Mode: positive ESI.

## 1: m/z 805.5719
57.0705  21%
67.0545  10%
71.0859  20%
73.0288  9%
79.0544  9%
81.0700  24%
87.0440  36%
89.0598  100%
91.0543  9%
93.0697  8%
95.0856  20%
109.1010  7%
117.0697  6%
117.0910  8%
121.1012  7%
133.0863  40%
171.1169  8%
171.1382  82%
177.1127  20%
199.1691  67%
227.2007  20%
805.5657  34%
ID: By mass alone: 171.1169 C13H15+, 121.1012 C9H13+, 117.0697 C9H9+, 109.1010 C8H13+, 95.0856 C7H11+, 93.0697 C7H9+, 91.0543 C7H7+, 89.0598 C4H9O2+, 87.0440 C4H7O2+, 81.0700 C6H9+, 79.0544 C6H7+, 73.0288 C3H5O2+, 71.0859 C5H11+, 67.0545 C5H7+, 57.0705 C4H9+. Commonly read as 89.0598 (polyethylene glycol unit), though other structures fit. RT = 9.0 min

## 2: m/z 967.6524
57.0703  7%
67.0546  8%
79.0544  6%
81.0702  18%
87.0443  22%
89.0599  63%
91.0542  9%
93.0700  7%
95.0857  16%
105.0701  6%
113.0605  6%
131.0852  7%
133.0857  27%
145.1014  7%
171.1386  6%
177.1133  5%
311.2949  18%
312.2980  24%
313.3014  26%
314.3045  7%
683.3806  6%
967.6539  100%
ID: C48H96NaO17+; most likely C48H96O17 as [M+Na]+. No structure assigned. This ion alone may not settle the call. (p = 0.73). RT = 8.6 min.
Peak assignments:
- m/z 57.0703 C4H9+
- m/z 67.0546 C5H7+
- m/z 79.0544 C6H7+
- m/z 81.0702 C6H9+
- m/z 87.0443 C4H7O2+
- m/z 89.0599 C4H9O2+
- m/z 91.0542 C7H7+
- m/z 93.0700 C7H9+
- m/z 95.0857 C7H11+
- m/z 105.0701 C8H9+
- m/z 113.0605 C6H9O2+
- m/z 131.0852 C10H11+
- m/z 145.1014 C11H13+
- m/z 171.1386 C10H19O2+
- m/z 311.2949 C20H39O2+
- m/z 683.3806 C30H60NaO15+
- m/z 967.6539 C48H96NaO17+ precursor

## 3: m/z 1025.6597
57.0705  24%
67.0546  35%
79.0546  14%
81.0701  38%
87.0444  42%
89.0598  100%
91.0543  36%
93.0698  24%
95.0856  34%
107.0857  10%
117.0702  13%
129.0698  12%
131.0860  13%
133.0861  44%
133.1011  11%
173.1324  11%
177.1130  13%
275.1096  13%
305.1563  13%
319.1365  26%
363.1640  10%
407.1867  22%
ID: By mass alone: 173.1324 C13H17+, 131.0860 C10H11+, 129.0698 C10H9+, 117.0702 C9H9+, 107.0857 C8H11+, 95.0856 C7H11+, 93.0698 C7H9+, 91.0543 C7H7+, 89.0598 C4H9O2+, 87.0444 C4H7O2+, 81.0701 C6H9+, 79.0546 C6H7+, 67.0546 C5H7+, 57.0705 C4H9+. Commonly read as 91.0543 (benzyl or tropylium), 89.0598 (polyethylene glycol unit), though other structures fit. RT = 8.6 min

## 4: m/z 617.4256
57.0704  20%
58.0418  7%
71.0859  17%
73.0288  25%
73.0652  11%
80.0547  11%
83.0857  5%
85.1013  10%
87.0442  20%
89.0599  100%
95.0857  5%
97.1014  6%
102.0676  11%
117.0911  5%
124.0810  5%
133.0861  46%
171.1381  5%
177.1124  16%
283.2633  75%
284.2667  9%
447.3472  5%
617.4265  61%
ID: Best ion formula, uncertain: C31H62NaO10+. This ion alone may not settle the call. (p = 0.72). RT = 7.8 min.
Peak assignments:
- m/z 57.0704 C4H9+
- m/z 71.0859 C5H11+
- m/z 73.0288 C3H5O2+
- m/z 73.0652 C4H9O+
- m/z 83.0857 C6H11+
- m/z 85.1013 C6H13+
- m/z 87.0442 C4H7O2+
- m/z 89.0599 C4H9O2+
- m/z 95.0857 C7H11+
- m/z 97.1014 C7H13+
- m/z 117.0911 C6H13O2+
- m/z 171.1381 C10H19O2+
- m/z 283.2633 C18H35O2+
- m/z 447.3472 C28H47O4+ (C3H15NaO6 lost)
- m/z 617.4265 C31H62NaO10+ precursor

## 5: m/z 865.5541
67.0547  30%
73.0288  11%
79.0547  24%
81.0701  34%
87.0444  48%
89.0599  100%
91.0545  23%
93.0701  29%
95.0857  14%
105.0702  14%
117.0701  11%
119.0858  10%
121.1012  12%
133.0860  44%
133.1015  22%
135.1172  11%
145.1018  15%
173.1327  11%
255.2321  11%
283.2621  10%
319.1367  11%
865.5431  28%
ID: C42H82NaO16+; most likely C42H82O16 as [M+Na]+. No structure assigned. Class: Carboxylic acids and derivatives. This ion alone may not settle the call. (p = 0.86). RT = 8.1 min.
Peak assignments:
- m/z 67.0547 C5H7+
- m/z 73.0288 C3H5O2+
- m/z 79.0547 C6H7+
- m/z 81.0701 C6H9+
- m/z 87.0444 C4H7O2+
- m/z 89.0599 C4H9O2+
- m/z 91.0545 C7H7+
- m/z 93.0701 C7H9+
- m/z 95.0857 C7H11+
- m/z 105.0702 C8H9+
- m/z 117.0701 C9H9+
- m/z 119.0858 C9H11+
- m/z 121.1012 C9H13+
- m/z 135.1172 C10H15+
- m/z 145.1018 C11H13+
- m/z 173.1327 C13H17+
- m/z 255.2321 C16H31O2+
- m/z 283.2621 C18H35O2+
- m/z 319.1367 C12H24NaO8+
- m/z 865.5431 C42H82NaO16+ precursor

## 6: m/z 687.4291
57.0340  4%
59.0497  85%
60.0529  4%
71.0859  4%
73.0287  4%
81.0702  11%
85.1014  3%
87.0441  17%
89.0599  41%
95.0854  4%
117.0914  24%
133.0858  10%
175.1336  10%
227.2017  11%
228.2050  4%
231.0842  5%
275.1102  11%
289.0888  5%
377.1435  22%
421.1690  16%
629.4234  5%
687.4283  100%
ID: By mass alone: 117.0914 C6H13O2+, 95.0854 C7H11+, 89.0599 C4H9O2+, 87.0441 C4H7O2+, 81.0702 C6H9+, 73.0287 C3H5O2+, 71.0859 C5H11+, 59.0497 C3H7O+. Commonly read as 89.0599 (polyethylene glycol unit), though other structures fit. RT = 8.7 min

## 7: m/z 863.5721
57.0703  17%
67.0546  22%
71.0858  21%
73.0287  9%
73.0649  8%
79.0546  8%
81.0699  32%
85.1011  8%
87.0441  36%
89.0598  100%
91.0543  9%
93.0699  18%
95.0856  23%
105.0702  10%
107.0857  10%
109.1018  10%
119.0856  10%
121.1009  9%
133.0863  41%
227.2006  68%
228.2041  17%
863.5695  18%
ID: By mass alone: 121.1009 C9H13+, 119.0856 C9H11+, 109.1018 C8H13+, 107.0857 C8H11+, 105.0702 C8H9+, 95.0856 C7H11+, 93.0699 C7H9+, 91.0543 C7H7+, 89.0598 C4H9O2+, 87.0441 C4H7O2+, 85.1011 C6H13+, 81.0699 C6H9+, 79.0546 C6H7+, 73.0287 C3H5O2+, 71.0858 C5H11+, 67.0546 C5H7+, 57.0703 C4H9+. Commonly read as 89.0598 (polyethylene glycol unit), though other structures fit. RT = 9.0 min

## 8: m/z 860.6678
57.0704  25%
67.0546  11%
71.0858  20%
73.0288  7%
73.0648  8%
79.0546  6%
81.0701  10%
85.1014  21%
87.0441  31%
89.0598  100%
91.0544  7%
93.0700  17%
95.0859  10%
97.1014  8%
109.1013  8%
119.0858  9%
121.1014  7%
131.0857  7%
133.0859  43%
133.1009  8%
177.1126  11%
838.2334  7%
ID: Best ion formula, uncertain: C44H94NO14+. (p = 0.67). RT = 9.1 min.
Chance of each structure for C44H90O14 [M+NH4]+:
- CCCCCCCCCCCCCCCCCCOCCOCCOCCOCCOCCOCCOCCOCCOCCOCCOCCOCCOCCO: 29%
- none of these: 71%
Peak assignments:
- m/z 57.0704 C4H9+
- m/z 67.0546 C5H7+
- m/z 71.0858 C5H11+
- m/z 73.0288 C3H5O2+
- m/z 73.0648 C4H9O+
- m/z 79.0546 C6H7+
- m/z 81.0701 C6H9+
- m/z 85.1014 C6H13+
- m/z 87.0441 C4H7O2+
- m/z 89.0598 C4H9O2+
- m/z 91.0544 C7H7+
- m/z 93.0700 C7H9+
- m/z 95.0859 C7H11+
- m/z 97.1014 C7H13+
- m/z 109.1013 C8H13+
- m/z 119.0858 C9H11+
- m/z 121.1014 C9H13+
- m/z 131.0857 C10H11+

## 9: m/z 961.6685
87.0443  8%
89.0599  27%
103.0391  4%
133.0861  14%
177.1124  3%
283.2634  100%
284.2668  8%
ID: Best ion formula, uncertain: C48H97O18+. This ion alone may not settle the call. (p = 0.87). RT = 8.0 min.
Peak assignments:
- m/z 87.0443 C4H7O2+
- m/z 89.0599 C4H9O2+
- m/z 283.2634 C18H35O2+

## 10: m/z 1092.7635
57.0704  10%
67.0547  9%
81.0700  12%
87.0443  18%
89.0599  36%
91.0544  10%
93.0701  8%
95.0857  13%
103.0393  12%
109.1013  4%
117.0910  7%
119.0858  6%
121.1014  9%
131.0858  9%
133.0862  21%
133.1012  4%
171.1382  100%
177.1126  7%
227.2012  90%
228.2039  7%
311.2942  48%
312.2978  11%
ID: Best ion formula, uncertain: C54H110NO20+. (p = 0.67). RT = 8.5 min.
Chance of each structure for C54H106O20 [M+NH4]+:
- CCCCCCCCCCCC(=O)OCCOCCOCCOCCOCCOCCOCCOCCOCCOCCOCCOCCOCCOCCOCCOCCOCCOC(=O)CCCCCCC (in silico): 14%
- CCCCCCCCCCCC(=O)OCCOCCOCCOCCOCCOCCOCCOCCOCCOCCOCCOCCOCCOCCOCCOCCOCCOC(=O)C(CC)CCCC (in silico): 3%
- none of these: 83%
Peak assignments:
- m/z 57.0704 C4H9+
- m/z 67.0547 C5H7+
- m/z 81.0700 C6H9+
- m/z 87.0443 C4H7O2+
- m/z 89.0599 C4H9O2+
- m/z 91.0544 C7H7+
- m/z 93.0701 C7H9+
- m/z 95.0857 C7H11+
- m/z 103.0393 C4H7O3+
- m/z 117.0910 C6H13O2+
- m/z 119.0858 C9H11+
- m/z 121.1014 C9H13+
- m/z 131.0858 C10H11+
- m/z 171.1382 C10H19O2+
- m/z 227.2012 C14H27O2+
- m/z 311.2942 C20H39O2+

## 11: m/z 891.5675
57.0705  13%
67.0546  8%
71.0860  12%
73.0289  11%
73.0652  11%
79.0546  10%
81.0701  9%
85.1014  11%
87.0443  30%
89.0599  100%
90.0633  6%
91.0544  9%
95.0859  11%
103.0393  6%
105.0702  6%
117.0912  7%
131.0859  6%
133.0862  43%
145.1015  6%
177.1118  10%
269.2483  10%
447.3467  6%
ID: By mass alone: 145.1015 C11H13+, 131.0859 C10H11+, 105.0702 C8H9+, 103.0393 C4H7O3+, 95.0859 C7H11+, 91.0544 C7H7+, 89.0599 C4H9O2+, 87.0443 C4H7O2+, 85.1014 C6H13+, 81.0701 C6H9+, 79.0546 C6H7+, 73.0652 C4H9O+, 73.0289 C3H5O2+, 71.0860 C5H11+, 67.0546 C5H7+, 57.0705 C4H9+. Commonly read as 89.0599 (polyethylene glycol unit), though other structures fit. RT = 7.7 min

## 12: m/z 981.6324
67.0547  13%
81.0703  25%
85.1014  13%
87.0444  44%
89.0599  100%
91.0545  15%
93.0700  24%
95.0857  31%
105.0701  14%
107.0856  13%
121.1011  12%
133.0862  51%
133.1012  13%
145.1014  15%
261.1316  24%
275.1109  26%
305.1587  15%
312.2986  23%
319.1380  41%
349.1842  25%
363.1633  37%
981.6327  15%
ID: By mass alone: 145.1014 C11H13+, 121.1011 C9H13+, 107.0856 C8H11+, 105.0701 C8H9+, 95.0857 C7H11+, 93.0700 C7H9+, 91.0545 C7H7+, 89.0599 C4H9O2+, 87.0444 C4H7O2+, 85.1014 C6H13+, 81.0703 C6H9+, 67.0547 C5H7+. Commonly read as 89.0599 (polyethylene glycol unit), though other structures fit. RT = 8.6 min

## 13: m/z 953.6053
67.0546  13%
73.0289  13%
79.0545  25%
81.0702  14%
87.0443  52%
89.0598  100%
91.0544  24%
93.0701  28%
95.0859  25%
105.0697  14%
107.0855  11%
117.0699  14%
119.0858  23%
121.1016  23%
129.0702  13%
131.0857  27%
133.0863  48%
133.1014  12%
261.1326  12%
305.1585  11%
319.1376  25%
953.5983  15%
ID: By mass alone: 131.0857 C10H11+, 129.0702 C10H9+, 121.1016 C9H13+, 119.0858 C9H11+, 117.0699 C9H9+, 107.0855 C8H11+, 105.0697 C8H9+, 95.0859 C7H11+, 93.0701 C7H9+, 91.0544 C7H7+, 89.0598 C4H9O2+, 87.0443 C4H7O2+, 81.0702 C6H9+, 79.0545 C6H7+, 73.0289 C3H5O2+, 67.0546 C5H7+. Commonly read as 91.0544 (benzyl or tropylium), 89.0598 (polyethylene glycol unit), though other structures fit. RT = 8.0 min

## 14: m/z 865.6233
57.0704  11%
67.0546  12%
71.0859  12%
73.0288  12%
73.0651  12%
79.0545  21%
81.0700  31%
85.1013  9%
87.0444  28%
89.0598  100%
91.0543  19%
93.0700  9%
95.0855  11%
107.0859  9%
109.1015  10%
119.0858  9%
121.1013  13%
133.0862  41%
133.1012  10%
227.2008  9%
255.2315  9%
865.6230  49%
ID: C44H90NaO14+; most likely C44H90O14 as [M+Na]+. No structure assigned. Class: Organooxygen compounds. This ion alone may not settle the call. (p = 0.71). RT = 9.1 min.
Peak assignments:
- m/z 57.0704 C4H9+
- m/z 67.0546 C5H7+
- m/z 71.0859 C5H11+
- m/z 73.0288 C3H5O2+
- m/z 73.0651 C4H9O+
- m/z 79.0545 C6H7+
- m/z 81.0700 C6H9+
- m/z 85.1013 C6H13+
- m/z 87.0444 C4H7O2+
- m/z 89.0598 C4H9O2+
- m/z 91.0543 C7H7+
- m/z 93.0700 C7H9+
- m/z 95.0855 C7H11+
- m/z 107.0859 C8H11+
- m/z 109.1015 C8H13+
- m/z 119.0858 C9H11+
- m/z 121.1013 C9H13+
- m/z 227.2008 C14H27O2+
- m/z 255.2315 C16H31O2+
- m/z 865.6230 C44H90NaO14+ precursor

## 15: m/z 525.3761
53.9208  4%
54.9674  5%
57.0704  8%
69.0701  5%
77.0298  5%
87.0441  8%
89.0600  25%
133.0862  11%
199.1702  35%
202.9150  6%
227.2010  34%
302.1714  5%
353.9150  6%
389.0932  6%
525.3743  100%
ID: Tentatively CCCCCCCCCCCC(=O)OCCOCCOCCOCCOC(=O)CCCCCCC or a related isomer (C28H54O7, [M+Na]+). This ion alone may not settle the call. (p = 0.51). RT = 9.1 min.
Peak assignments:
- m/z 57.0704 C4H9+
- m/z 69.0701 C5H9+
- m/z 87.0441 C4H7O2+
- m/z 199.1702 C12H23O2+
- m/z 227.2010 C14H27O2+
- m/z 525.3743 C28H54NaO7+ precursor

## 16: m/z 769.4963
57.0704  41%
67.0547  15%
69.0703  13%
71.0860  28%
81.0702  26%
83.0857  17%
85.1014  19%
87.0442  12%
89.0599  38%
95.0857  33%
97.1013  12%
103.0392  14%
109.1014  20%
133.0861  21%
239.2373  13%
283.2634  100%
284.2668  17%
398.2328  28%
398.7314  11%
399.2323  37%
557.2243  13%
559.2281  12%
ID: By mass alone: 109.1014 C8H13+, 103.0392 C4H7O3+, 97.1013 C7H13+, 95.0857 C7H11+, 89.0599 C4H9O2+, 87.0442 C4H7O2+, 85.1014 C6H13+, 83.0857 C6H11+, 81.0702 C6H9+, 71.0860 C5H11+, 69.0703 C5H9+, 67.0547 C5H7+, 57.0704 C4H9+. Commonly read as 89.0599 (polyethylene glycol unit), though other structures fit. RT = 8.1 min

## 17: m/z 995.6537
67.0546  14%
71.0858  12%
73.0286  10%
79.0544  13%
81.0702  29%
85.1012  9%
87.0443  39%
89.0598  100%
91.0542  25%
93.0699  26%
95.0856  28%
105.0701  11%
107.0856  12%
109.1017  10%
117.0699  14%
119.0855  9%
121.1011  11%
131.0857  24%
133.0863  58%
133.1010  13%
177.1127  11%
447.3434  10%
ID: By mass alone: 131.0857 C10H11+, 121.1011 C9H13+, 119.0855 C9H11+, 117.0699 C9H9+, 109.1017 C8H13+, 107.0856 C8H11+, 105.0701 C8H9+, 95.0856 C7H11+, 93.0699 C7H9+, 91.0542 C7H7+, 89.0598 C4H9O2+, 87.0443 C4H7O2+, 85.1012 C6H13+, 81.0702 C6H9+, 79.0544 C6H7+, 73.0286 C3H5O2+, 71.0858 C5H11+, 67.0546 C5H7+. Commonly read as 91.0542 (benzyl or tropylium), 89.0598 (polyethylene glycol unit), though other structures fit. RT = 8.9 min

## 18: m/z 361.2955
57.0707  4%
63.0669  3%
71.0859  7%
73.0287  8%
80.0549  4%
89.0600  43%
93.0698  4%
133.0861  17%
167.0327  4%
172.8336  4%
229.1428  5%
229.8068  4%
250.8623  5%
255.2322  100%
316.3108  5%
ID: Tentative formulas, best first: C20H41O5+ 0.71. Top candidate: [M+H]+ of C20H40O5. Assuming C20H41O5+: peaks explained: 255.2322 C16H31O2+, 73.0287 C3H5O2+, 71.0859 C5H11+. RT = 7.6 min

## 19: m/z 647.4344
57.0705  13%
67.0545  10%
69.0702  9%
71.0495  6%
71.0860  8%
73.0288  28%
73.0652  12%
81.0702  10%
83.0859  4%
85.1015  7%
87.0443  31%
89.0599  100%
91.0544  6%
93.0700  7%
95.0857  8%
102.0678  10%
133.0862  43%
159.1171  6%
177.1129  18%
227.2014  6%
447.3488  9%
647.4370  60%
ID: Best ion formula, uncertain: C34H63O11+. (p = 0.56). RT = 7.7 min.
Peak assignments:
- m/z 57.0705 C4H9+
- m/z 67.0545 C5H7+
- m/z 69.0702 C5H9+
- m/z 71.0495 C4H7O+
- m/z 71.0860 C5H11+
- m/z 73.0288 C3H5O2+
- m/z 73.0652 C4H9O+
- m/z 81.0702 C6H9+
- m/z 85.1015 C6H13+
- m/z 87.0443 C4H7O2+
- m/z 89.0599 C4H9O2+
- m/z 91.0544 C7H7+
- m/z 93.0700 C7H9+
- m/z 95.0857 C7H11+
- m/z 159.1171 C12H15+
- m/z 227.2014 C14H27O2+
- m/z 647.4370 C34H63O11+ precursor

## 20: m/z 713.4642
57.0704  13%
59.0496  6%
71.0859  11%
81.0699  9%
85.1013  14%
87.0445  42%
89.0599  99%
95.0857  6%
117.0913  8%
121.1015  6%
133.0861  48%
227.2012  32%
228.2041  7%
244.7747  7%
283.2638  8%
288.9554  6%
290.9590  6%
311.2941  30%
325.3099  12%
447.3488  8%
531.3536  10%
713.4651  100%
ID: By mass alone: 121.1015 C9H13+, 95.0857 C7H11+, 89.0599 C4H9O2+, 87.0445 C4H7O2+, 85.1013 C6H13+, 81.0699 C6H9+, 71.0859 C5H11+, 59.0496 C3H7O+, 57.0704 C4H9+. Commonly read as 89.0599 (polyethylene glycol unit), though other structures fit. Tentative formulas, best first: C39H69O9S+ 0.39; C42H65O9+ 0.15. RT = 9.1 min

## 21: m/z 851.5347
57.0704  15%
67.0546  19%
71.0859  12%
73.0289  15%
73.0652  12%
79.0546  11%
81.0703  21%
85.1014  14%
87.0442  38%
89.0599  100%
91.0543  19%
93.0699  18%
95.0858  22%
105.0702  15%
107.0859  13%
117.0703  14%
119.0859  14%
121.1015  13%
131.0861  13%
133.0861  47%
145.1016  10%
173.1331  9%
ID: By mass alone: 173.1331 C13H17+, 145.1016 C11H13+, 131.0861 C10H11+, 121.1015 C9H13+, 119.0859 C9H11+, 117.0703 C9H9+, 107.0859 C8H11+, 105.0702 C8H9+, 95.0858 C7H11+, 93.0699 C7H9+, 91.0543 C7H7+, 89.0599 C4H9O2+, 87.0442 C4H7O2+, 85.1014 C6H13+, 81.0703 C6H9+, 79.0546 C6H7+, 73.0652 C4H9O+, 73.0289 C3H5O2+, 71.0859 C5H11+, 67.0546 C5H7+, 57.0704 C4H9+. Commonly read as 91.0543 (benzyl or tropylium), 89.0599 (polyethylene glycol unit), though other structures fit. RT = 7.8 min

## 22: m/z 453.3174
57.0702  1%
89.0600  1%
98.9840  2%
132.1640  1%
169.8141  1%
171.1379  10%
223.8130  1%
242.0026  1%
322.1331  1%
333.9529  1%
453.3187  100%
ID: By mass alone: 89.0600 C4H9O2+, 57.0702 C4H9+. RT = 8.8 min

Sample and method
Acquired on: Q Exactive
Method: C18 RP-UHPLC Q Exactive positive
Run type: blank
Title: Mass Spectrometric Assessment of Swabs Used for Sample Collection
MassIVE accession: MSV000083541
